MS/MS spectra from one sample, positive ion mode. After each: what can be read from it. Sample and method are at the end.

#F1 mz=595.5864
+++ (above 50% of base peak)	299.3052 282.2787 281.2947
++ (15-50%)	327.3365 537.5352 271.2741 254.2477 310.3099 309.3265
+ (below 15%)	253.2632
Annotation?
Ranked ion formulas (unconfirmed): C36H75N4O2+, score 0.18. Retention 21.3 min.

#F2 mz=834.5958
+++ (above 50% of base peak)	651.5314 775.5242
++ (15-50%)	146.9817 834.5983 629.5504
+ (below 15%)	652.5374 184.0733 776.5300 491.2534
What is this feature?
Losses from the precursor: C3H9N to 775.5242. Tentative composition C46H86NNaO8P+. Class: Glycerophospholipids. (p = 0.59). Retention 21.3 min.

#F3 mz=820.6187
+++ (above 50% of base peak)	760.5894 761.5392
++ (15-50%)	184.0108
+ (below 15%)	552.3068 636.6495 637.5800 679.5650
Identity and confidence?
Composition C48H87NO7P+; not identified further. This scan alone may not settle the call. Much of the strong signal is not assigned to this ion. Retention 21.4 min.

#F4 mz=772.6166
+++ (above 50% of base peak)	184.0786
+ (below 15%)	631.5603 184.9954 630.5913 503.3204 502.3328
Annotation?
Tentative composition C44H87NO7P+. This scan alone may not settle the call. Much of the strong signal is not assigned to this ion. Retention 21.6 min.

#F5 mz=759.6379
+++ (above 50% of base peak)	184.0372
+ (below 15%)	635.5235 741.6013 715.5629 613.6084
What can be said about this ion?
Tentatively the lipid SM 38:1;O2 (C43H87N2O6P, [M+H]+). This scan alone may not settle the call. (p = 0.59). Retention 21.7 min.

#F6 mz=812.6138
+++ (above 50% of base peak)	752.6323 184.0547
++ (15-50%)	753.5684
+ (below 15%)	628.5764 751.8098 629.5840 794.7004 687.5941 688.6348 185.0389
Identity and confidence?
C46H87NO8P+; most likely C46H86NO8P as [M+H]+. No structure assigned. This scan alone may not settle the call. (p = 0.89). Retention 21.8 min.

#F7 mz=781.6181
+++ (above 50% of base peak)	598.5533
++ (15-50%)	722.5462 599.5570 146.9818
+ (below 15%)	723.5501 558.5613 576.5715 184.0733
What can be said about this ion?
Losses from the precursor: C3H9N to 722.5462. C43H87N2NaO6P+; most likely C43H87N2O6P as [M+Na]+. No structure assigned. Class: Sphingolipids. (p = 0.90). Retention 22.0 min.

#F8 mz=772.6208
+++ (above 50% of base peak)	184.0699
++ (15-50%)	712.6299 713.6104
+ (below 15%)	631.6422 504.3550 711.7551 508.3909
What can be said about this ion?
Tentative composition C44H87NO7P+. Retention 22.6 min.

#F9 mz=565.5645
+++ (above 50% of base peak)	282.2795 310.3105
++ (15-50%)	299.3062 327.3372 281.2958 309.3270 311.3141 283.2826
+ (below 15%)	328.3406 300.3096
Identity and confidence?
[M+H]+ of C36H72N2O2; probably N-[2-(hexadecanoylamino)ethyl]octadecanamide, CCCCCCCCCCCCCCCCCC(=O)NCCNC(=O)CCCCCCCCCCCCCCC or a near isomer. Class: Fatty Acyls. (p = 0.73). Retention 22.6 min.
Chance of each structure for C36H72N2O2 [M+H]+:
- N-[2-(hexadecanoylamino)ethyl]octadecanamide, CCCCCCCCCCCCCCCCCC(=O)NCCNC(=O)CCCCCCCCCCCCCCC 73%
- not listed 27%

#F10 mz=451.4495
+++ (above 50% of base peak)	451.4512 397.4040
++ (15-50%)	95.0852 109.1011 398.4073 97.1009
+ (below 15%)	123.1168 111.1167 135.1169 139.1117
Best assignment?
Tentative composition C30H59O2+. This ion alone may not settle the call. (p = 0.64). Retention 22.9 min.

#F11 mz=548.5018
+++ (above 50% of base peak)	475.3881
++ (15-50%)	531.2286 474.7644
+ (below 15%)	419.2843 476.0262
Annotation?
Composition C35H66NO3+; not identified further. This scan alone may not settle the call. Much of the strong signal is not assigned to this ion. Retention 23.2 min.

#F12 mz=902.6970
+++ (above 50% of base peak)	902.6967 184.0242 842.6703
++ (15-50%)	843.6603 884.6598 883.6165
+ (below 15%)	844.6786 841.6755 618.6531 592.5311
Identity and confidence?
Tentative composition C52H98NNaO7P+. This ion alone may not settle the call. Retention 23.5 min.

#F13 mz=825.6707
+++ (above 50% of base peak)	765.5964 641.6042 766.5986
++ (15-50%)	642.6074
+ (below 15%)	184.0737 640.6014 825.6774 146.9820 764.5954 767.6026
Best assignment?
Losses from the precursor: C3H9N to 766.5986. Tentative composition C46H93N2NaO6P+. What was isolated is the M+2 isotope of that ion. (p = 0.74). Retention 23.7 min.

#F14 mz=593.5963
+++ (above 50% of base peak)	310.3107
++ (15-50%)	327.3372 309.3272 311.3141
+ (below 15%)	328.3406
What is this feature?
[M+H]+ of C38H76N2O2; probably CCCCCCCCCCCCCCCCCC(=O)NCCNC(=O)CCCCCCCCCCCCCCCCC or a near isomer. Class: Fatty Acyls. (p = 0.75). Retention 23.7 min.
Chance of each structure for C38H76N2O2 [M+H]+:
- CCCCCCCCCCCCCCCCCC(=O)NCCNC(=O)CCCCCCCCCCCCCCCCC 75%
- not listed 25%

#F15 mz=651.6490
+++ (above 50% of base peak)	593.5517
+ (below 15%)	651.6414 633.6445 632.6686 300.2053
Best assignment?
Likely inorganic or metal-containing ion. (p = 0.65). Retention 23.8 min.

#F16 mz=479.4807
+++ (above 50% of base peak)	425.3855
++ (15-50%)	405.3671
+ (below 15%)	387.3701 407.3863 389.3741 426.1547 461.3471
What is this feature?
Tentative composition C32H63O2+. This ion alone may not settle the call. Much of the strong signal is not assigned to this ion. Retention 24.2 min.

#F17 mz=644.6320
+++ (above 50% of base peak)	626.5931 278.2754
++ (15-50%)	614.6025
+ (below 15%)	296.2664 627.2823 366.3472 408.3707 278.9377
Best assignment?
Composition C43H82NO2+; not identified further. This scan alone may not settle the call. Much of the strong signal is not assigned to this ion. Retention 24.6 min.

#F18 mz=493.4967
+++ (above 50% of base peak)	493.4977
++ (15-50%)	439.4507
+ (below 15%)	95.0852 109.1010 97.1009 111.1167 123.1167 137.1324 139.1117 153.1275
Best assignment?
Tentative composition C33H65O2+. This scan alone may not settle the call. (p = 0.70). Retention 24.7 min.

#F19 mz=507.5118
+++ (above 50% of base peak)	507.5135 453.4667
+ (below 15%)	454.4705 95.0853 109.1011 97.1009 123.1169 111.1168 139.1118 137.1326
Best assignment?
Tentative composition C34H67O2+. (p = 0.52). Retention 25.0 min.

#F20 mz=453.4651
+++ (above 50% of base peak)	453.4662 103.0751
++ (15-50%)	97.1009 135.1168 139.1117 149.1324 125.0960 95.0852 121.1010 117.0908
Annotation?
Tentative composition C30H61O2+. Class: Fatty Acyls. (p = 0.81). Retention 25.0 min.

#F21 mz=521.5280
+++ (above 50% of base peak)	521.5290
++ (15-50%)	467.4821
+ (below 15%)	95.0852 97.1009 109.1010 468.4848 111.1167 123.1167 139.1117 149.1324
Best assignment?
Small ions: 149.1324 C11H17+, 139.1117 C9H15O+, 123.1167 C9H15+, 111.1167 C8H15+, 109.1010 C8H13+, 97.1009 C7H13+, 95.0852 C7H11+. Ranked ion formulas (unconfirmed): C35H69O2+, score 0.84. Retention 25.5 min.

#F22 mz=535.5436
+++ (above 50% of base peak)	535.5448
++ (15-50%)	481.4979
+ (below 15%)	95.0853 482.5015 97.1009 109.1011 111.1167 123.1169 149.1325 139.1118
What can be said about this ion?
Tentative composition C36H71O2+. This scan alone may not settle the call. (p = 0.85). Retention 25.8 min.
Chance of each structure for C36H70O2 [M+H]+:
- octadecyl octadec-10-enoate, CCCCCCCC=CCCCCCCCCC(=O)OCCCCCCCCCCCCCCCCCC 4%
- tetradecyl (Z)-docos-13-enoate, CCCCCCCCC=CCCCCCCCCCCCC(=O)OCCCCCCCCCCCCCC 3%
- [(Z)-docos-13-enyl] tetradecanoate, CCCCCCCCC=CCCCCCCCCCCCCOC(=O)CCCCCCCCCCCCC 3%
- not listed 90%

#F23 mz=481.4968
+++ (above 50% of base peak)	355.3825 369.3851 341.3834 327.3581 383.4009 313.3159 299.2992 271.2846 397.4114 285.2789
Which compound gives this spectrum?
Tentative composition C32H65O2+. This scan alone may not settle the call. Much of the strong signal is not assigned to this ion. Retention 25.9 min.

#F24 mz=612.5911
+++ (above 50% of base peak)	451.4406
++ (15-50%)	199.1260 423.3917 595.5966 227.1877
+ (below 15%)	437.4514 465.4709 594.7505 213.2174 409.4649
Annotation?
Tentative composition C38H78NO4+. Retention 26.1 min.

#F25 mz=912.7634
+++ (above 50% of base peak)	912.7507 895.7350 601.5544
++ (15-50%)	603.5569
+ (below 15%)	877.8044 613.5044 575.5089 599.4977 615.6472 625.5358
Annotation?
Tentative composition C57H102NO7+. Retention 26.3 min.

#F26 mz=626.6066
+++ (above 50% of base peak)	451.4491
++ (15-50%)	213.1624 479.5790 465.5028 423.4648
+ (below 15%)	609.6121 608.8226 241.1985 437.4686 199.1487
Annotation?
Tentative composition C39H80NO4+. Retention 26.4 min.

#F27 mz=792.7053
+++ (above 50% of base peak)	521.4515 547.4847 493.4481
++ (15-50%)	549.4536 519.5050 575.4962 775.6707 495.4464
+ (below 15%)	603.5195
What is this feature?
Composition C49H94NO6+; not identified further. Retention 26.5 min.

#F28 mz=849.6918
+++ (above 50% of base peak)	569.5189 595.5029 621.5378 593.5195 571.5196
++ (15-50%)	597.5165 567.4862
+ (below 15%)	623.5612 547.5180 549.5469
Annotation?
Composition C53H94NaO6+; not identified further. This scan alone may not settle the call. Retention 26.7 min.

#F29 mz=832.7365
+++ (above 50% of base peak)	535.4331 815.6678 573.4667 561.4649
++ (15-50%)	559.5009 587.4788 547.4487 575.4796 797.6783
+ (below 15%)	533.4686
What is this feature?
Tentative composition C52H98NO6+. Retention 26.9 min.

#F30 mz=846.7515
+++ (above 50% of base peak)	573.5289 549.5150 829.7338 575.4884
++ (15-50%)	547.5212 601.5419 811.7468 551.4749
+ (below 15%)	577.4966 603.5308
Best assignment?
Composition C53H100NO6+; not identified further. This scan alone may not settle the call. Retention 27.2 min.

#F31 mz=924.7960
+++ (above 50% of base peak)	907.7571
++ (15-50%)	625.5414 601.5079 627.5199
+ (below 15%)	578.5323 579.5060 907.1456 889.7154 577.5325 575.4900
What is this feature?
Composition C59H106NO6+; not identified further. This scan alone may not settle the call. Retention 27.3 min.

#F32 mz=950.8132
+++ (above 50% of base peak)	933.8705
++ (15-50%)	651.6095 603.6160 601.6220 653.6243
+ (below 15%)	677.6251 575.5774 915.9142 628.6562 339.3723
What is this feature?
Tentative composition C61H108NO6+. This scan alone may not settle the call. Retention 27.4 min.

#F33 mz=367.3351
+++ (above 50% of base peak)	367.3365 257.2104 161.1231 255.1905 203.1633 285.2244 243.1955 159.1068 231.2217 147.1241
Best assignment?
Small ions: 147.1241 C5H15N4O+. Retention 27.8 min.

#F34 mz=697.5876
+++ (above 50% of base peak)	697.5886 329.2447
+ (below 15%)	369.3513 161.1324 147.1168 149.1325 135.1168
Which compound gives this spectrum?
C47H78NaO2+; most likely C47H78O2 as [M+Na]+. No structure assigned. Class: Steroids and steroid derivatives. (p = 0.95). Retention 28.5 min.

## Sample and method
Organism: Homo sapiens
Study design: Plasma lipidomics of two patient cohorts sampled before and one hour after an intervention: exercise treadmill testing or a planned myocardial infarction. Each patient serves as their own control.
This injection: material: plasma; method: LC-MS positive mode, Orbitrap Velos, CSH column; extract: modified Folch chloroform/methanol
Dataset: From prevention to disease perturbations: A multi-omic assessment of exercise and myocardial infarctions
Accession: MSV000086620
